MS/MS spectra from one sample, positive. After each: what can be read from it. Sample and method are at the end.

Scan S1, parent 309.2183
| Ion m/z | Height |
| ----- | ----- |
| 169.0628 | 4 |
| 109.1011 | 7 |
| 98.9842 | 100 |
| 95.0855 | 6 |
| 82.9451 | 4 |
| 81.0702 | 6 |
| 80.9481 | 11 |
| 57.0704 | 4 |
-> Tentatively Triamylphosphate, CCCCCOP(=O)(OCCCCC)OCCCCC or a related isomer (C15H33O4P, [M+H]+). Class: Organic phosphoric acids and derivatives. Confidence 0.63. Observed at 304 s.
Ranked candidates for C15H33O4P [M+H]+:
0.43 Triamylphosphate, CCCCCOP(=O)(OCCCCC)OCCCCC
0.57 none of these
Fragment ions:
169.0628 C5H14O4P+
109.1011 C8H13+
98.9842 H4O4P+
95.0855 C7H11+
81.0702 C6H9+
57.0704 C4H9+

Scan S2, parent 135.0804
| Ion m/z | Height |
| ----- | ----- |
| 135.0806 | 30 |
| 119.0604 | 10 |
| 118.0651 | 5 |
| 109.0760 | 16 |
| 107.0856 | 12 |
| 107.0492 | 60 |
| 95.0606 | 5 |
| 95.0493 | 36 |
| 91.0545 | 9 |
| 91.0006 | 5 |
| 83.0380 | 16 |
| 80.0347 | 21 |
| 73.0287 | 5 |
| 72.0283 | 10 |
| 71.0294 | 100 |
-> Ion formula C9H11O+; adduct and structure open. Observed at 307 s.

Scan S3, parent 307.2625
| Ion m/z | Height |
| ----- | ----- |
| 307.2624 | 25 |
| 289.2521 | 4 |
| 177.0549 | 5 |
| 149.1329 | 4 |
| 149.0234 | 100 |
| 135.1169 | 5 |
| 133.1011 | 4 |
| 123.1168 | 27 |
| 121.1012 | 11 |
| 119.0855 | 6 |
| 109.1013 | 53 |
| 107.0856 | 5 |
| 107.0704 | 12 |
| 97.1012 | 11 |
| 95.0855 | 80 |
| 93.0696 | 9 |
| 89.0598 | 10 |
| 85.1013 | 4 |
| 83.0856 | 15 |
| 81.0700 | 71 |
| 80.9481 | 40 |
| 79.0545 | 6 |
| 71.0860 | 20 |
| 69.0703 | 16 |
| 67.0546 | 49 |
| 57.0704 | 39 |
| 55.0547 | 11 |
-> Ion formula C20H35O2+; adduct and structure open. Class: Fatty Acyls. Confidence 0.98. Observed at 305 s.
Fragment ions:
307.2624 C20H35O2+ precursor
289.2521 C20H33O+ (loss of H2O)
149.1329 C11H17+
135.1169 C10H15+
133.1011 C10H13+
123.1168 C9H15+
121.1012 C9H13+
119.0855 C9H11+
109.1013 C8H13+
107.0856 C8H11+
97.1012 C7H13+
95.0855 C7H11+
93.0696 C7H9+
85.1013 C6H13+
83.0856 C6H11+
81.0700 C6H9+
79.0545 C6H7+
71.0860 C5H11+
69.0703 C5H9+
67.0546 C5H7+
57.0704 C4H9+
55.0547 C4H7+

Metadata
Source given for the study: environmental samples
Acquired on: Q Exactive
Preparation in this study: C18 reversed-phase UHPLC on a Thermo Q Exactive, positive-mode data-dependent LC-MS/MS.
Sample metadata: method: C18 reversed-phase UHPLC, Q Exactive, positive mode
Dataset: EMP 500 Metabolomics
